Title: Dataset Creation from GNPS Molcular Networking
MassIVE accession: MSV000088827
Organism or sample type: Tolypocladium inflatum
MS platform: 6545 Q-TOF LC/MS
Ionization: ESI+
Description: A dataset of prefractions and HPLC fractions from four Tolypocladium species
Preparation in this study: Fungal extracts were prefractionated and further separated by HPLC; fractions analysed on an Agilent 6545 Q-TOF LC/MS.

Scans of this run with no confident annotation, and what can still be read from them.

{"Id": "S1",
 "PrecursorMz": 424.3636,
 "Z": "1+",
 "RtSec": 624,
 "msms": [[57.0699, 104, "C4H9+"], [71.0859, 179, "C5H11+"], [85.1013, 127, "C6H13+"], [87.0442, 75, "C4H7O2+"], [89.0595, 999], [133.0857, 394], [134.0899, 86], [239.1480, 84, "C10H23O6+"], [240.1521, 74], [407.3354, 102, "C22H47O6+ (NH3 lost)"]]}
Annotation: Likely Laureth-5, CCCCCCCCCCCCOCCOCCOCCOCCOCCO or a close isomer (C22H46O6, [M+NH4]+). Likely class: Organooxygen compounds.
Candidates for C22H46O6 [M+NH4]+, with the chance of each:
0.71 Laureth-5, CCCCCCCCCCCCOCCOCCOCCOCCOCCO
0.29 other

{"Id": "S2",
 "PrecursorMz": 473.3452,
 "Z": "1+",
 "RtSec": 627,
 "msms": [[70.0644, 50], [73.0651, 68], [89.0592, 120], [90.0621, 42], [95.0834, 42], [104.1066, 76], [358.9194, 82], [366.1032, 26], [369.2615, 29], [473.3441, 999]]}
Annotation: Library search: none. No formula scored well. Fragments with one fitting formula: 104.1066 C5H14NO+, 89.0592 C4H9O2+, 73.0651 C4H9O+. Possible markers: 104.1066 (choline), 89.0592 (polyethylene glycol unit).

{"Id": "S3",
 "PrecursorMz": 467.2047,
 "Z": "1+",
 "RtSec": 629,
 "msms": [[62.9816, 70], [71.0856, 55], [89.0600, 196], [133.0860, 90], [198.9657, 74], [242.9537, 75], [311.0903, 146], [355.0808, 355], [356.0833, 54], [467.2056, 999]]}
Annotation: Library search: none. No formula scored well. Fragments with one fitting formula: 133.0860 C6H13O3+, 89.0600 C4H9O2+, 71.0856 C5H11+. Possible markers: 133.0860 (polyethylene glycol unit), 89.0600 (polyethylene glycol unit).

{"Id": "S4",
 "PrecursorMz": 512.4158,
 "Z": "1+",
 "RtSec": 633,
 "msms": [[57.0704, 295, "C4H9+"], [71.0857, 125, "C5H11+"], [85.1012, 209, "C6H13+"], [89.0598, 894, "C4H9O2+"], [133.0857, 999, "C6H13O3+"], [177.1123, 204, "C8H17O4+"], [257.2477, 148, "C16H33O2+"], [325.2137, 403], [495.3883, 241, "C26H55O8+ (NH3 lost)"], [496.3932, 139]]}
Annotation: Likely formula C26H54O8 ([M+NH4]+, ion C26H58NO8+). Likely class: Organooxygen compounds.
Candidates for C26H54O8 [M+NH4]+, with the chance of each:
0.48 Dodecylheptaglycol, CCCCCCCCCCCCOCCOCCOCCOCCOCCOCCOCCO
0.04 CCCCCCCC(CCCC)OCCOCCOCCOCCOCCOCCOCCO
0.48 other

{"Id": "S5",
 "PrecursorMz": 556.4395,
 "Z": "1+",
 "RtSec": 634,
 "msms": [[57.0703, 109, "C4H9+"], [71.0858, 122, "C5H11+"], [89.0601, 999, "C4H9O2+"], [117.0918, 100, "C6H13O2+"], [133.0859, 466, "C6H13O3+"], [177.1116, 249, "C8H17O4+"], [257.2479, 124, "C16H33O2+"], [301.2753, 84], [371.2276, 129, "C16H35O9+"], [539.4143, 164, "C28H59O9+ (NH3 lost)"]]}
Annotation: [M+NH4]+ of C28H58O9; a weak lead is Octaethylene glycol monododecyl ether, CCCCCCCCCCCCOCCOCCOCCOCCOCCOCCOCCOCCO or something close to it.
Candidates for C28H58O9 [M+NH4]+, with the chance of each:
0.56 Octaethylene glycol monododecyl ether, CCCCCCCCCCCCOCCOCCOCCOCCOCCOCCOCCOCCO
0.44 other

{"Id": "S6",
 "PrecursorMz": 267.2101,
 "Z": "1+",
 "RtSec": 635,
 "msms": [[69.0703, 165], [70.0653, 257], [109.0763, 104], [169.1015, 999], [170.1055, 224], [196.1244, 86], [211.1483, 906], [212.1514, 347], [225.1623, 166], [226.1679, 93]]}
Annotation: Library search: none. No formula scored well. Neutral losses: C3H6 to 225.1623, C4H8 to 211.1483. Fragments with one fitting formula: 169.1015 C13H13+, 69.0703 C5H9+.

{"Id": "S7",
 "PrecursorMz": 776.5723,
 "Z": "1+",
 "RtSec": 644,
 "msms": [[57.0698, 684, "C4H9+"], [58.0736, 121], [71.0848, 222, "C5H11+"], [73.0648, 125, "C4H9O+"], [83.0858, 149, "C6H11+"], [85.1016, 179, "C6H13+"], [87.0436, 154, "C4H7O2+"], [89.0593, 999, "C4H9O2+"], [133.0855, 316, "C6H13O3+"], [146.9812, 220]]}
Annotation: Likely formula C38H78O14 ([M+NH4]+, ion C38H82NO14+).
Candidates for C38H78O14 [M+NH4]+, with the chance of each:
0.47 CCCCCCCCCCCCOCCOCCOCCOCCOCCOCCOCCOCCOCCOCCOCCOCCOCCO
0.53 other

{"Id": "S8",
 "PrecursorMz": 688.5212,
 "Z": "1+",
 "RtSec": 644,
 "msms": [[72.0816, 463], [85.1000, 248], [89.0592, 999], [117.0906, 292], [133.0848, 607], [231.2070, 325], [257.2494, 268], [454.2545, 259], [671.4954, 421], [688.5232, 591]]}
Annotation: Composition C34H74NO12+; not identified further.

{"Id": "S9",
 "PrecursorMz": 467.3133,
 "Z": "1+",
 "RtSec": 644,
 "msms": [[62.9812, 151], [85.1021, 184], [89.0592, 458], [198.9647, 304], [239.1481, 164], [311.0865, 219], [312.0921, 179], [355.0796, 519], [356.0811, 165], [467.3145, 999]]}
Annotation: Best ion formula, uncertain: C23H48O7P+.

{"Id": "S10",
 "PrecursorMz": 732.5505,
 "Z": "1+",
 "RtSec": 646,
 "msms": [[71.0865, 264, "C5H11+"], [85.1005, 238, "C6H13+"], [88.0455, 256], [99.1177, 265, "C7H15+"], [111.1162, 225, "C8H15+"], [133.0850, 637, "C6H13O3+"], [257.2422, 290], [549.4866, 999, "C35H65O4+"], [715.5194, 782, "C36H75O13+ (NH3 lost)"], [732.5427, 899, "precursor"]]}
Annotation: [M+NH4]+ of C36H74O13; a weak lead is CCCCCCCCCCCCOCCOCCOCCOCCOCCOCCOCCOCCOCCOCCOCCOCCO or something close to it. This scan alone may not settle the call.
Candidates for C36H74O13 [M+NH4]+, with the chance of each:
0.51 CCCCCCCCCCCCOCCOCCOCCOCCOCCOCCOCCOCCOCCOCCOCCOCCO
0.03 CCCCCCOCCOCCOCCOCCOCCOCCOCCOCCOCCOCCOCCOCCOCCCCCC
0.03 CCCCCCCCOCCOCCOCCOCCOCCOCCOCCOCCOCCOCCOCCOCCOCCCC
0.43 other

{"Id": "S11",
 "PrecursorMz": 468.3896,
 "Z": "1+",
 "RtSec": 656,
 "msms": [[57.0695, 144, "C4H9+"], [71.0852, 222, "C5H11+"], [85.0999, 73], [89.0592, 999], [133.0853, 493], [177.1100, 107], [257.2448, 109], [283.1756, 60, "C12H27O7+"], [451.3609, 112], [452.3658, 69]]}
Annotation: [M+NH4]+ of C24H50O7; a weak lead is Hexaethylene glycol monododecyl ether, CCCCCCCCCCCCOCCOCCOCCOCCOCCOCCO or something close to it.
Candidates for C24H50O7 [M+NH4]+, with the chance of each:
0.54 Hexaethylene glycol monododecyl ether, CCCCCCCCCCCCOCCOCCOCCOCCOCCOCCO
0.46 other

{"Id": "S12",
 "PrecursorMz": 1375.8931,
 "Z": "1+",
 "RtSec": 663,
 "msms": [[591.4118, 466], [778.4429, 559], [779.4442, 333], [1017.6305, 731], [1018.6335, 576, "C53H88N5O14+"], [1136.6981, 420], [1137.7023, 354], [1258.7727, 999, "C61H104N13O15+"], [1259.7734, 840, "C60H103N14O15+"], [1260.7778, 330]]}
Annotation: Likely formula C67H118N14O16 ([M+H]+, ion C67H119N14O16+).
Candidates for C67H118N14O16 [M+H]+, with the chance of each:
0.17 CC=CCC(C)C(O)C(NC(=O)C1CCCN1C(=O)C(C)(C)NC(=O)CCCCCCCCC)C(=O)NC(C)(C)C(=O)NC(CCC(N)=O)C(=O)NC(CCC(N)=O)C(=O)NC(C)(C)C(=O)NC(C)(C)C(=O)NC(CCC(N)=O)C(=O)NC(CC(C)C)C(=O)NC(CO)CC(C)C
0.83 other

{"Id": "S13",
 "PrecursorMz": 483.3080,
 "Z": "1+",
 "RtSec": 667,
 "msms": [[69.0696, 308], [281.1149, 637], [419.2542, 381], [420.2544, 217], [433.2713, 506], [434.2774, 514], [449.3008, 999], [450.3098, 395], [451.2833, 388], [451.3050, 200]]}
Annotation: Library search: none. No formula scored well. Fragments with one fitting formula: 69.0696 C5H9+.

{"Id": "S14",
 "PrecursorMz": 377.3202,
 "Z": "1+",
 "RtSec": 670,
 "msms": [[57.0708, 150, "C4H9+"], [69.0700, 999, "C5H9+"], [81.0694, 210, "C6H9+"], [83.0850, 175, "C6H11+"], [85.1008, 151, "C6H13+"], [157.1015, 236, "C12H13+"], [159.1171, 177, "C12H15+"], [251.1816, 170], [307.2413, 196, "C23H31+ (C5H10 lost)"], [377.3213, 270, "precursor"]]}
Annotation: Best ion formula, uncertain: C28H41+.

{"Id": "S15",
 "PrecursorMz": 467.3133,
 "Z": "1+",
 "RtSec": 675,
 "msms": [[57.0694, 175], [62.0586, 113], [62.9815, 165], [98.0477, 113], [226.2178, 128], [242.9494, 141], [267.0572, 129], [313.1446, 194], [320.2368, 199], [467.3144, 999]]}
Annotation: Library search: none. No formula scored well. Fragments with one fitting formula: 57.0694 C4H9+.

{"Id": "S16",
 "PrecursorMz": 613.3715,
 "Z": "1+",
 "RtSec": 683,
 "msms": [[89.0595, 46], [119.0483, 13, "C8H7O+"], [133.0853, 48], [177.1118, 29], [415.2552, 53], [416.2575, 18], [433.3070, 24, "C28H42NaO2+"], [595.3575, 38], [597.3660, 10], [613.3717, 999, "precursor"]]}
Annotation: Likely formula C34H54O8 ([M+Na]+, ion C34H54NaO8+).

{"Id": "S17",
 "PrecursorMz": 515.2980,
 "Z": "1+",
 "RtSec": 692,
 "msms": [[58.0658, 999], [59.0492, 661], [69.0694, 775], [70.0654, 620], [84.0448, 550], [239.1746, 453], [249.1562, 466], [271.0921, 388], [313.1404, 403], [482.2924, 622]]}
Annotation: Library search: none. No formula scored well. Fragments with one fitting formula: 84.0448 C4H6NO+, 70.0654 C4H8N+, 69.0694 C5H9+, 59.0492 C3H7O+. Possible markers: 84.0448 (glutamate or glutamine fragment), 70.0654 (proline immonium).

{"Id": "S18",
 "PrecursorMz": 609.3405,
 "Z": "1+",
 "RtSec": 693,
 "msms": [[67.0157, 14, "C2H4NaO+"], [72.0439, 29], [81.0697, 17, "C6H9+"], [114.0283, 24], [178.1157, 13], [249.0817, 23], [265.1653, 21, "C12H25O6+"], [345.2776, 17, "C23H37O2+"], [429.3115, 21, "C29H42NaO+"], [609.3413, 999, "precursor"]]}
Annotation: Composition C34H50NaO8+; not identified further. Likely class: Benzene and substituted derivatives. Another ion of the same compound would help confirm this.

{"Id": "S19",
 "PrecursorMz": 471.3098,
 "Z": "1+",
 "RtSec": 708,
 "msms": [[69.0706, 70, "C5H9+"], [107.0863, 74, "C8H11+"], [109.1006, 107, "C8H13+"], [125.0602, 102, "C7H9O2+"], [147.1179, 60], [149.1323, 71, "C11H17+"], [153.0550, 999, "C8H9O3+"], [154.0582, 150], [177.1627, 53], [195.1008, 56, "C11H15O3+"]]}
Annotation: Best ion formula, uncertain: C29H43O5+.
Candidates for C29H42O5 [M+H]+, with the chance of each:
0.20 Sesquicillin A, C=C1CCC2C(C)(CCC=C(C)C)C(OC(C)=O)CCC2(C)C1Cc1c(O)c(C)c(C)oc1=O
0.03 C=C1CCC2C(C)(CCC=C(C)C)C(OC(C)=O)CCC2(C)C1CC1C(=O)OC(C)=C(C)C1=O
0.77 other

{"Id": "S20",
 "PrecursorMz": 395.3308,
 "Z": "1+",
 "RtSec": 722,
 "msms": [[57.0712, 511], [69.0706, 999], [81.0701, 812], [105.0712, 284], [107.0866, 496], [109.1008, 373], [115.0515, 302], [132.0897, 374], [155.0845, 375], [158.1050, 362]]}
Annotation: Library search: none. No formula scored well. Fragments with one fitting formula: 109.1008 C8H13+, 81.0701 C6H9+.

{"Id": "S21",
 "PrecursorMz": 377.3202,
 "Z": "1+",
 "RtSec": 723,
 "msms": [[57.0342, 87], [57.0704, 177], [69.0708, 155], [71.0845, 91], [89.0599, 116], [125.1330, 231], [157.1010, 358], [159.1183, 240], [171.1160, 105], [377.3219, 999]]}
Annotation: Composition C28H41+; not identified further. This scan alone may not settle the call.

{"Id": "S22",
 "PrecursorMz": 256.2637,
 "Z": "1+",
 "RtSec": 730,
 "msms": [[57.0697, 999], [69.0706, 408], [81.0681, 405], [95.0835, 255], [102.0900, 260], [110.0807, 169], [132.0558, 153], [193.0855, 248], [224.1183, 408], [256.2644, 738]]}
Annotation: Composition C16H34NO+; not identified further.

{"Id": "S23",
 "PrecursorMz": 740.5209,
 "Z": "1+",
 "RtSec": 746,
 "msms": [[55.0546, 486, "C4H7+"], [57.0706, 398, "C4H9+"], [67.0544, 120, "C5H7+"], [69.0702, 210, "C5H9+"], [81.0704, 266, "C6H9+"], [83.0865, 170, "C6H11+"], [85.1008, 167, "C6H13+"], [93.0698, 139, "C7H9+"], [120.9659, 999], [135.1174, 125, "C10H15+"]]}
Annotation: Best ion formula, uncertain: C39H76NNaO8P+. Likely class: Glycerophospholipids.

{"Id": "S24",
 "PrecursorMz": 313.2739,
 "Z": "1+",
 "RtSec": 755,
 "msms": [[55.0551, 999, "C4H7+"], [69.0708, 719, "C5H9+"], [77.0392, 376, "C6H5+"], [79.0541, 451, "C6H7+"], [81.0708, 375, "C6H9+"], [91.0548, 558, "C7H7+"], [105.0702, 420, "C8H9+"], [117.0695, 377, "C9H9+"], [128.0621, 289], [155.0855, 311]]}
Annotation: Best ion formula, uncertain: C19H37O3+.

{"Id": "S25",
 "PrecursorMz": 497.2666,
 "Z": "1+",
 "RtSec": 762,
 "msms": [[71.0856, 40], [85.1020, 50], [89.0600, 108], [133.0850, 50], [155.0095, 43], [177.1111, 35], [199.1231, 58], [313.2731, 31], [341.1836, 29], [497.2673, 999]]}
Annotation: Best ion formula, uncertain: C28H42KO5+. Another ion of the same compound would help confirm this.

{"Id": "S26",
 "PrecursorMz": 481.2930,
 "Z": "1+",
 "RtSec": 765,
 "msms": [[125.0949, 18], [184.0739, 21, "C9H12O4+•"], [240.2323, 51], [241.2363, 20], [270.2770, 13], [325.2145, 197, "C20H30NaO2+"], [326.2160, 49], [355.2251, 131, "C21H32NaO3+"], [356.2272, 28], [481.2935, 999, "precursor"]]}
Annotation: Likely formula C28H42O5 ([M+Na]+, ion C28H42NaO5+). This scan alone may not settle the call.
Candidates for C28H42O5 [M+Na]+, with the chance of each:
0.29 Chaxine B, CC(C)C(C)C=CC(C)C1CCC2C(=CC(=O)OC3(C)CCC(O)CC3=O)C(=O)CCC21C
0.71 other

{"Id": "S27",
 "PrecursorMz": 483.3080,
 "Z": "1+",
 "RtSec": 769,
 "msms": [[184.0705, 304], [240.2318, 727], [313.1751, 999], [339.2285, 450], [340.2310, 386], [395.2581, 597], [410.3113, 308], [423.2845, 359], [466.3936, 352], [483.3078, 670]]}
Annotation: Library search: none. No formula scored well.

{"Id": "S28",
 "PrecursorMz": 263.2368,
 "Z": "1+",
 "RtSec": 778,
 "msms": [[55.0548, 999, "C4H7+"], [67.0556, 716], [70.0732, 178], [77.0403, 420], [78.0435, 182], [79.0542, 418, "C6H7+"], [81.0694, 292, "C6H9+"], [91.0547, 260, "C7H7+"], [95.0865, 193, "C7H11+"], [116.0633, 186]]}
Annotation: Composition C18H31O+; not identified further. This scan alone may not settle the call.

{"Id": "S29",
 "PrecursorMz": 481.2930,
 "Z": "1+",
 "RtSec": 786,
 "msms": [[71.0850, 38], [184.0740, 34], [226.1789, 36], [240.2346, 70], [241.1191, 40, "C14H18NaO2+"], [355.2234, 987, "C21H32NaO3+"], [356.2278, 170], [356.9071, 29], [405.0841, 26], [481.2921, 999, "precursor"]]}
Annotation: Likely formula C28H42O5 ([M+Na]+, ion C28H42NaO5+). This scan alone may not settle the call.
Candidates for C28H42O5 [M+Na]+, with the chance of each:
0.30 Chaxine B, CC(C)C(C)C=CC(C)C1CCC2C(=CC(=O)OC3(C)CCC(O)CC3=O)C(=O)CCC21C
0.03 CC(C)C(C)C=CC(C)C1CCC2C(=CC(=O)OC3CCC(C)(O)C(=O)C3)C(=O)CCC21C
0.67 other

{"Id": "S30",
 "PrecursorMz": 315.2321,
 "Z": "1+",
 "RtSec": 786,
 "msms": [[55.0548, 991, "C4H7+"], [69.0702, 999, "C5H9+"], [91.0544, 496, "C7H7+"], [93.0710, 558], [105.0702, 467, "C8H9+"], [117.0700, 597, "C9H9+"], [119.0857, 505, "C9H11+"], [131.0859, 417, "C10H11+"], [143.0868, 664], [147.0800, 371, "C10H11O+"]]}
Annotation: Likely formula C21H30O2 ([M+H]+, ion C21H31O2+).
Candidates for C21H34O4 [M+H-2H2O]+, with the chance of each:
0.14 5-trans U-46619, CCCCCC(O)C=CC1C2CC(CO2)C1CC=CCCCC(=O)O
0.06 CCCCCC(O)C=CC1C2CCC(O2)C1CC=CCCCC(=O)O
0.05 Carboprostacyclin, CCCCCC(O)C=CC1C(O)CC2CC(=CCCCC(=O)O)CC21
0.75 other
